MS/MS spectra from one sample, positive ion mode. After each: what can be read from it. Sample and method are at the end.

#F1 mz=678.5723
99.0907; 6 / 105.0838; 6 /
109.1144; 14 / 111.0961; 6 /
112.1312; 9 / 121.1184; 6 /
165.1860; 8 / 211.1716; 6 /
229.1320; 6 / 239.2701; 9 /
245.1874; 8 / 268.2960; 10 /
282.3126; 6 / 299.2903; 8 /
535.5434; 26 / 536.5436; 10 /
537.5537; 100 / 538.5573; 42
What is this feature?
Precursor loses C2H8NO4P to 537.5537. Small ions: 99.0907 C5H11N2+. It comes off at 11.5 min.

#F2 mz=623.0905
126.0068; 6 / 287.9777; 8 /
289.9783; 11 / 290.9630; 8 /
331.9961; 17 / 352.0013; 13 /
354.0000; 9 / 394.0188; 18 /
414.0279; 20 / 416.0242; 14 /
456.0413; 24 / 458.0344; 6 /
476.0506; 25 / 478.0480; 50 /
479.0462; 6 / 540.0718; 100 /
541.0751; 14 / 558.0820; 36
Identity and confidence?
Candidate ion formulas, none certain: C18H29N2O18P2+, score 0.09. It comes off at 11.6 min.

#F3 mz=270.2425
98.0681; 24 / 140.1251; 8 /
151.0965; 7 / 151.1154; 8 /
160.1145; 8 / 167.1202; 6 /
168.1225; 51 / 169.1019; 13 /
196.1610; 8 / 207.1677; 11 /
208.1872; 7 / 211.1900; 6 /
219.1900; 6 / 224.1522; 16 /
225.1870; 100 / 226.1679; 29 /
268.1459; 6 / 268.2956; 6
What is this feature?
Tentative composition C16H32NO2+. Some main peaks are unassigned, so the spectrum may be mixed. It comes off at 12.4 min.

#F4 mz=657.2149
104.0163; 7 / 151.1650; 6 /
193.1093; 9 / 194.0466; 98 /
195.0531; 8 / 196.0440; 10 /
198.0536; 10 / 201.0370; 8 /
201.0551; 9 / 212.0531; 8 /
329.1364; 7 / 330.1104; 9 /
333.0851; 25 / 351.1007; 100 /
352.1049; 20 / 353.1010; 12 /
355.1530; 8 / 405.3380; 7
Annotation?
Candidate ion formulas, none certain: C28H37N2O16+, score 0.14. It comes off at 12.6 min.

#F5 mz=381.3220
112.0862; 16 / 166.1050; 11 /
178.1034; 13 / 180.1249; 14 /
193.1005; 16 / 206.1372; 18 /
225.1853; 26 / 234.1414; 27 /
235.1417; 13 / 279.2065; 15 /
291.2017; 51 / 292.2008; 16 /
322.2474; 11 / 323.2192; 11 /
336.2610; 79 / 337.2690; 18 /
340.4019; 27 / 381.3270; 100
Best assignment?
Precursor loses C2H7N to 336.2610, C3H9N to 322.2474. It comes off at 13.0 min.

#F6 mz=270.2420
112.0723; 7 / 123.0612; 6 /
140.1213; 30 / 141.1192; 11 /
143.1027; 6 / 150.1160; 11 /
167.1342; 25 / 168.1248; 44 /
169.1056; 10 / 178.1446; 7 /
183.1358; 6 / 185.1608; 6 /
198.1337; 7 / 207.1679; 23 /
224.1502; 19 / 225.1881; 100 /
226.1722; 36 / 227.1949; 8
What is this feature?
Tentative composition C16H32NO2+. A better scan would help confirm this. Some main peaks are unassigned, so the spectrum may be mixed. It comes off at 13.0 min.

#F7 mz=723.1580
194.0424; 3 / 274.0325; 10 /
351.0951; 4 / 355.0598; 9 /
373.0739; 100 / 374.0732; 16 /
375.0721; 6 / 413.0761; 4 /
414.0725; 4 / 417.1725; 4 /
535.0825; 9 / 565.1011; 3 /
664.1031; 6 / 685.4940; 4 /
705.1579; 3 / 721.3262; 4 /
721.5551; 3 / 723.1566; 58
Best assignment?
Candidate ion formulas, none certain: C35H31O17+, score 0.29. It comes off at 14.0 min.

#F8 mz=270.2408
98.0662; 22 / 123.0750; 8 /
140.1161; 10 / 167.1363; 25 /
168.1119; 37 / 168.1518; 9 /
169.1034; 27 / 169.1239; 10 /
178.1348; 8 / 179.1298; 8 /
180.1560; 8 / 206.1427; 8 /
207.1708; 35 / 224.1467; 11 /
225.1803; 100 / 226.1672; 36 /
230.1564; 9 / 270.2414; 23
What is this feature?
Tentative composition C16H32NO2+. A better scan would help confirm this. Some main peaks are unassigned, so the spectrum may be mixed. It comes off at 14.1 min.

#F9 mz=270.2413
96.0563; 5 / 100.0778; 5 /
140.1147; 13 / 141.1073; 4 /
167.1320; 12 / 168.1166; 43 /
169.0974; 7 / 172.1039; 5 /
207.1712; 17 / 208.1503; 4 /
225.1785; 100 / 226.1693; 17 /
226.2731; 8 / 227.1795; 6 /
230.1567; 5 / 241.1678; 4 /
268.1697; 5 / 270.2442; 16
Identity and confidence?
Tentative composition C16H32NO2+. A better scan would help confirm this. Some main peaks are unassigned, so the spectrum may be mixed. It comes off at 14.1 min.

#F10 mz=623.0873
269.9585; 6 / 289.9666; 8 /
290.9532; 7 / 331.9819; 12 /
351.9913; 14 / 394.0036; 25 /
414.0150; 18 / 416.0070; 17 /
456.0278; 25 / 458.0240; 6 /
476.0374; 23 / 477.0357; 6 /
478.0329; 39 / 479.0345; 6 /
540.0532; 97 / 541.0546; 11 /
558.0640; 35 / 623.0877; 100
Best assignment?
Candidate ion formulas, none certain: C18H29N2O18P2+, score 0.08. It comes off at 14.5 min.

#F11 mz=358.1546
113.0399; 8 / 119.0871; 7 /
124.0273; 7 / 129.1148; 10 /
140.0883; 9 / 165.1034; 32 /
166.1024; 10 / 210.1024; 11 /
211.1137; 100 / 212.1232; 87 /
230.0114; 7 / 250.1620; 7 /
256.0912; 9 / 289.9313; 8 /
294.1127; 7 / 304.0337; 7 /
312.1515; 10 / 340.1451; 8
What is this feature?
Candidate ion formulas, none certain: C19H21FN3O3+, score 0.58. The first would be C19H20FN3O3 as [M+H]+. Assuming C19H21FN3O3+: peaks explained: 340.1451 C19H19FN3O2+, 312.1515 C18H19FN3O+, 294.1127 C18H16NO3+, 166.1024 C10H13FN+, 140.0883 C8H11FN+. It comes off at 15.4 min.

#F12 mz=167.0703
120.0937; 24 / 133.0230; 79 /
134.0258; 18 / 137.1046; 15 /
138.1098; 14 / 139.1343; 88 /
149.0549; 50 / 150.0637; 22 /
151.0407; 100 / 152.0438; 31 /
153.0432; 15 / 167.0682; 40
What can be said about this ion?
Tentative composition C9H11O3+. A better scan would help confirm this. Some main peaks are unassigned, so the spectrum may be mixed. It comes off at 18.5 min.

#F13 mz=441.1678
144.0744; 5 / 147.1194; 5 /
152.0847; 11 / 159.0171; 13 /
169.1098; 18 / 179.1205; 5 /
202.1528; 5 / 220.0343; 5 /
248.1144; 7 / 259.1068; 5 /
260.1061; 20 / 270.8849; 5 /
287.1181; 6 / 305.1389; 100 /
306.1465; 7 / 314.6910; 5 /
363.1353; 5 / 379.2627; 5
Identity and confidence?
Unknown. It comes off at 18.9 min.

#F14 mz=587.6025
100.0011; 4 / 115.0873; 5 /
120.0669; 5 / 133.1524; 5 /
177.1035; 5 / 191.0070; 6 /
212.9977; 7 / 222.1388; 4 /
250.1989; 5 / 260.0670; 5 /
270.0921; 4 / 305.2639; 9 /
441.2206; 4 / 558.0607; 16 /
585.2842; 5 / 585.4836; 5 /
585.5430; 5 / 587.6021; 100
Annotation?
Small ions: 115.0873 C5H11N2O+, 100.0011 C3H2NO3+. It comes off at 19.8 min.

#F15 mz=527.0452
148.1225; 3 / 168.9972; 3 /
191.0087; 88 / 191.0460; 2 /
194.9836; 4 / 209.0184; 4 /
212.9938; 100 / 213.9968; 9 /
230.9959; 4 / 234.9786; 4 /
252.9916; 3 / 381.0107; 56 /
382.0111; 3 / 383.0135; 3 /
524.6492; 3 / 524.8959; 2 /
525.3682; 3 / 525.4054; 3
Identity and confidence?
Candidate ion formulas, none certain: C16H21N2O14P2+, score 0.09. It comes off at 19.9 min.

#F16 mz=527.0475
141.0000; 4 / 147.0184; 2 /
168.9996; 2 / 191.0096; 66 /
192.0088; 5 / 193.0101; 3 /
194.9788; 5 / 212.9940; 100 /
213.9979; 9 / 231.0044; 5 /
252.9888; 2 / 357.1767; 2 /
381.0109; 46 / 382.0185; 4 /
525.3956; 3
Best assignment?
Candidate ion formulas, none certain: C16H21N2O14P2+, score 0.21. It comes off at 20.0 min.

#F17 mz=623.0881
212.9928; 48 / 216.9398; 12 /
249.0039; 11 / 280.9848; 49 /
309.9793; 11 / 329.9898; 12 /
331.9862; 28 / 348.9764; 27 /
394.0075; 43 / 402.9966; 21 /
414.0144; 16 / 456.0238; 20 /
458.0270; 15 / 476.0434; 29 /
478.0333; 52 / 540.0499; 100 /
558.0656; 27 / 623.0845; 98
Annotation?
Candidate ion formulas, none certain: C18H29N2O18P2+, score 0.09. It comes off at 20.2 min.

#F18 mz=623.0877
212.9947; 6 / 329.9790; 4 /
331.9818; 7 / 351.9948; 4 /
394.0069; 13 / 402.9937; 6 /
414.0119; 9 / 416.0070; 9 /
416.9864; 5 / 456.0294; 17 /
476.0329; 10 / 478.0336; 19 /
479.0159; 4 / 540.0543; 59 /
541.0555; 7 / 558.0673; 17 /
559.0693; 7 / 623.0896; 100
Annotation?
Candidate ion formulas, none certain: C18H29N2O18P2+, score 0.18. It comes off at 20.5 min.

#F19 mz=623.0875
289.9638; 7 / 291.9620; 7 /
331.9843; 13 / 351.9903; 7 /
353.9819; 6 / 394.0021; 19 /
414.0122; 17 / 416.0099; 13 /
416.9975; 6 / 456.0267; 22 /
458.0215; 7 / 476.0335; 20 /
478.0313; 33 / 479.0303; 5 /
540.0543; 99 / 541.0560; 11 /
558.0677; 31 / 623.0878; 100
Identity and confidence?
Candidate ion formulas, none certain: C18H29N2O18P2+, score 0.09. It comes off at 20.6 min.

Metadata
Species named by the depositors: Colostethus panamansis
Instrument: maXis
Setting: dorsal skin
Medium: R2A broth
Extract: ethyl acetate
Data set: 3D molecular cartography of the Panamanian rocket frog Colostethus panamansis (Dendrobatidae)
